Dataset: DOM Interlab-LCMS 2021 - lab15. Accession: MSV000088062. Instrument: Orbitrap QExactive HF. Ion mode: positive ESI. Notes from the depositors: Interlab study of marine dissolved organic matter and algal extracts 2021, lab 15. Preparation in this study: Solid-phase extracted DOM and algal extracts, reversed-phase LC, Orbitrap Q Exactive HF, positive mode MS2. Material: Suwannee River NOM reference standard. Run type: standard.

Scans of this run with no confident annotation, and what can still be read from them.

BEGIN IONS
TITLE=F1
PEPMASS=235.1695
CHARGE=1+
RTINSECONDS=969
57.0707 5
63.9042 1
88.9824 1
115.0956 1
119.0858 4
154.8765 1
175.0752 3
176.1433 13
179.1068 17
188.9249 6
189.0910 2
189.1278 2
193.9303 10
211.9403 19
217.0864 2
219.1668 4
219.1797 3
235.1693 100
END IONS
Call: C15H23O2+; most likely C15H22O2 as [M+H]+. No structure assigned.

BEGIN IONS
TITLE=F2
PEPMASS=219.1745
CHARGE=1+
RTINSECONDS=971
119.0858 1 C9H11+
121.1012 2 C9H13+ (loss of C6H10O)
131.0859 2 C10H11+ (loss of C5H12O)
145.1013 2 C11H13+ (loss of C4H10O)
159.0802 2
159.1168 2 C12H15+ (loss of C3H8O)
163.0754 1
172.9457 2
173.0603 1
173.0961 2
177.0910 1
191.0704 2
191.1065 2
196.9329 1
201.0547 1
201.1273 1
203.1431 11 C14H19O+ (loss of CH4)
219.1744 100 C15H23O+ precursor
END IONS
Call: Ion formula probably C15H23O+.
Structure candidates, most likely first: 2-[1-methyl-2,4-bis(prop-1-en-2-yl)cyclohexyl]ethenone, C=C(C)C1CCC(C)(C=C=O)C(C(=C)C)C1 as [M+H]+ (11%); Isovellerdiol, CC1(C)CC2C=C(CO)C3(CO)CC3(C)C2C1 as [M+H-H2O]+ (7%); other (82%)

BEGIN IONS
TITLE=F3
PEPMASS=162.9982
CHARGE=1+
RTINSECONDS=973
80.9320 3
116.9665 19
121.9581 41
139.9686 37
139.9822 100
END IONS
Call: Likely inorganic or metal-containing ion. This scan alone may not settle the call.
